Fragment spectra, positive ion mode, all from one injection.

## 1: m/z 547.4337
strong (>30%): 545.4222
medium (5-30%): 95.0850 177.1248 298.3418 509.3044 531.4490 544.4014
Ion formula probably C34H59O5+. A better scan would help confirm this. It comes off at 9.2 min.

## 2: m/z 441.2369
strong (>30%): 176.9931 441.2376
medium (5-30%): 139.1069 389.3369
Ion formula probably C21H39NaO6P+. Class: Glycerophospholipids. A better scan would help confirm this. Confidence 0.76. It comes off at 8.2 min.
Assigned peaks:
- 441.2376 = C21H39NaO6P+ (precursor)
- 176.9931 = C3H7NaO5P+
Ranked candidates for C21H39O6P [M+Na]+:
- CPA(18:1(9Z)/0:0), CCCCCCCCC=CCCCCCCCC(=O)OCC1COP(=O)(O)O1 0.38
- CPA(18:1(11Z)/0:0), CCCCCCC=CCCCCCCCCCC(=O)OCC1COP(=O)(O)O1 0.07
- not listed 0.55

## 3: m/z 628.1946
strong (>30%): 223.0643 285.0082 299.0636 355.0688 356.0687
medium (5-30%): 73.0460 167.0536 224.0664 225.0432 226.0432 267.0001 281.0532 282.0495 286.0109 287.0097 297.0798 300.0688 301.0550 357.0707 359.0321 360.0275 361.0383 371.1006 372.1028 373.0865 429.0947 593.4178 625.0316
Likely siloxane background ion. Confidence 0.95. It comes off at 9.5 min.

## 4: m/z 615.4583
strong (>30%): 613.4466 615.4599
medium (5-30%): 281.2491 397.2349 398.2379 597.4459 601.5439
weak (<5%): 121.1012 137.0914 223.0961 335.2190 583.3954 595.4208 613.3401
Ion formula probably C36H64NaO6+. A better scan would help confirm this. It comes off at 8.8 min.

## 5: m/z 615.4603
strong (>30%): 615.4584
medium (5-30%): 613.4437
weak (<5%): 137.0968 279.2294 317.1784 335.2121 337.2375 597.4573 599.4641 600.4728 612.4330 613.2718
C36H64NaO6+; most likely C36H64O6 as [M+Na]+. No structure assigned. It comes off at 9.1 min.

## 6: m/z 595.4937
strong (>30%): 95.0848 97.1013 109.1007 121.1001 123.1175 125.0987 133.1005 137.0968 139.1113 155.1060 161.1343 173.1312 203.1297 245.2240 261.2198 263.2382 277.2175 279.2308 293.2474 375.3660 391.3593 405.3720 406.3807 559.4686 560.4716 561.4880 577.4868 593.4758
C36H67O6+; most likely C36H66O6 as [M+H]+. No structure assigned. Confidence 0.71. It comes off at 9.7 min.
Assigned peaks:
- 405.3720 = C27H49O2+ (loss of C9H18O4)
- 293.2474 = C19H33O2+
- 279.2308 = C18H31O2+
- 155.1060 = C9H15O2+
- 139.1113 = C9H15O+
- 137.0968 = C9H13O+
- 133.1005 = C10H13+
- 123.1175 = C9H15+
- 121.1001 = C9H13+
- 109.1007 = C8H13+
- 97.1013 = C7H13+
- 95.0848 = C7H11+

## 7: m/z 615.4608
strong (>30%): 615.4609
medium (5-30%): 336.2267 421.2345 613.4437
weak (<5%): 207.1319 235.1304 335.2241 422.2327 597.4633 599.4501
Ion formula probably C36H64NaO6+. A better scan would help confirm this. It comes off at 8.7 min.

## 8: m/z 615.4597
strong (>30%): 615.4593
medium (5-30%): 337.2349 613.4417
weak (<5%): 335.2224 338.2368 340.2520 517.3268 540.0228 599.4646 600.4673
C36H64NaO6+; most likely C36H64O6 as [M+Na]+. No structure assigned. It comes off at 9.2 min.

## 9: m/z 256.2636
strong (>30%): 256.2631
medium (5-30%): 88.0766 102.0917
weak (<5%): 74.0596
C16H34NO+; most likely C16H33NO as [M+H]+. No structure assigned. Confidence 0.77. It comes off at 8.3 min.
Assigned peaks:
- 256.2631 = C16H34NO+ (precursor)
- 102.0917 = C5H12NO+ (loss of C11H22)
- 74.0596 = C3H8NO+ (loss of C13H26)
Ranked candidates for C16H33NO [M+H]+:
- Palmitamide, CCCCCCCCCCCCCCCC(N)=O 0.32
- N-tetradecylacetamide, CCCCCCCCCCCCCCNC(C)=O 0.10
- N-(12-methyltridecyl)acetamide, CC(=O)NCCCCCCCCCCCC(C)C 0.05
- N-methylpentadecanamide, CCCCCCCCCCCCCCC(=O)NC 0.05
- N-dodecylbutanamide, CCCCCCCCCCCCNC(=O)CCC 0.04
- not listed 0.44

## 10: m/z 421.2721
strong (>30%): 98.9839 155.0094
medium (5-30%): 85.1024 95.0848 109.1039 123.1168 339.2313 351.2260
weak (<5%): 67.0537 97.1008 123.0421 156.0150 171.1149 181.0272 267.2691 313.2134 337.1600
Ion formula probably C21H42O6P+. A better scan would help confirm this. Confidence 0.73. It comes off at 9.0 min.
Assigned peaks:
- 155.0094 = C3H8O5P+
- 123.1168 = C9H15+
- 98.9839 = H4O4P+
- 95.0848 = C7H11+
Ranked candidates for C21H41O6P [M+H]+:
- CPA(18:0/0:0), CCCCCCCCCCCCCCCCCC(=O)OCC1COP(=O)(O)O1 0.26
- not listed 0.74

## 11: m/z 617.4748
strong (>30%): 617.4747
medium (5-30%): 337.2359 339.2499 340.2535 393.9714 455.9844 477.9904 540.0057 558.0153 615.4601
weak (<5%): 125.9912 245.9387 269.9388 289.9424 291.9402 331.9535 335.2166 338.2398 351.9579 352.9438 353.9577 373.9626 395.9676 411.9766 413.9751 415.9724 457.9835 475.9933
Ion formula probably C36H66NaO6+. A better scan would help confirm this. It comes off at 9.5 min.

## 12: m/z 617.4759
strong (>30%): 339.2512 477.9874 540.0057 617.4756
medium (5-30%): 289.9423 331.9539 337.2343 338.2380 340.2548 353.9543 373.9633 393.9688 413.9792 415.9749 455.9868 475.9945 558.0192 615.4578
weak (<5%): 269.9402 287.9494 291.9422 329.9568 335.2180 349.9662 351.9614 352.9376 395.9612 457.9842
Ion formula probably C36H66NaO6+. This ion alone may not settle the call. Some main peaks are unassigned, so the spectrum may be mixed. It comes off at 9.7 min.

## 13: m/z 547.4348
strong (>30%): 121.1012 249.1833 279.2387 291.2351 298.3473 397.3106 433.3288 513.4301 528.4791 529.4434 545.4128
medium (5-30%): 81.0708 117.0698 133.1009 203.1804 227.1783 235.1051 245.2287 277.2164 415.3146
Ion formula probably C34H59O5+. A better scan would help confirm this. It comes off at 9.4 min.

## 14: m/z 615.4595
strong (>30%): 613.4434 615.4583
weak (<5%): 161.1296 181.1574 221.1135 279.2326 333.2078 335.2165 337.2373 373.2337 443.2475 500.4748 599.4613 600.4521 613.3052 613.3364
Ion formula probably C36H64NaO6+. It comes off at 9.0 min.

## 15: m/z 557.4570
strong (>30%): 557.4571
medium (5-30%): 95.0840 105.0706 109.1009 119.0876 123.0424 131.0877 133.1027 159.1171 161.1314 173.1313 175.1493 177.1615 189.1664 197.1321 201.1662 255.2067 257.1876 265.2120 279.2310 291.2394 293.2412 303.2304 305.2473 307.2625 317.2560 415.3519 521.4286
Ion formula probably C36H61O4+. It comes off at 9.6 min.

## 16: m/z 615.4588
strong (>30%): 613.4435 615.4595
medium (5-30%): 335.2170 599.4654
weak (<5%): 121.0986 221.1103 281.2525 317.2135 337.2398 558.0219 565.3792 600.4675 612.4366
Composition C36H64NaO6+; not identified further. A better scan would help confirm this. It comes off at 9.0 min.

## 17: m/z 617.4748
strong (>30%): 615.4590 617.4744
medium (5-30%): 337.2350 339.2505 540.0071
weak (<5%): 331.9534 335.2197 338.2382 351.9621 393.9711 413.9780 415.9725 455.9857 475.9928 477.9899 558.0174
Ion formula probably C36H66NaO6+. It comes off at 9.4 min.

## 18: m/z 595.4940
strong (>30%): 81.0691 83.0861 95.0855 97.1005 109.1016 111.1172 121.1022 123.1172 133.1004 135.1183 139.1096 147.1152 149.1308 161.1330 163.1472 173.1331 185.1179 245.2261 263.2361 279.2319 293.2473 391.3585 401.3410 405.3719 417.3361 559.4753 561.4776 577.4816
Ion formula probably C36H67O6+. Confidence 0.80. It comes off at 9.7 min.
Assigned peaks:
- 577.4816 = C36H65O5+ (loss of H2O)
- 405.3719 = C27H49O2+ (loss of C9H18O4)
- 293.2473 = C19H33O2+
- 279.2319 = C18H31O2+
- 263.2361 = C18H31O+
- 245.2261 = C18H29+
- 185.1179 = C10H17O3+
- 173.1331 = C13H17+
- 163.1472 = C12H19+
- 161.1330 = C12H17+
- 133.1004 = C10H13+
- 123.1172 = C9H15+
- 111.1172 = C8H15+
- 109.1016 = C8H13+
- 97.1005 = C7H13+
- 95.0855 = C7H11+
- 83.0861 = C6H11+
- 81.0691 = C6H9+

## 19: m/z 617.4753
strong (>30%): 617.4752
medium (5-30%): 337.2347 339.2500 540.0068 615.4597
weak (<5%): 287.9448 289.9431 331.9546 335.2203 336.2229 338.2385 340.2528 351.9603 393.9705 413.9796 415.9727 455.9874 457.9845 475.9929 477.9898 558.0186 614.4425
Ion formula probably C36H66NaO6+. A better scan would help confirm this. It comes off at 9.5 min.

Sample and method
Organism: Homo sapiens
MS platform: maXis
Sample: method: C18 reverse phase, positive ESI, Bruker maXis Impact HD; material: blood plasma; extract: ethanol-water (9:1); clinical group: depression
Study: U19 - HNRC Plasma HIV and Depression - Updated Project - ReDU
Keywords: HNRC, Plasma, HIV, Depression
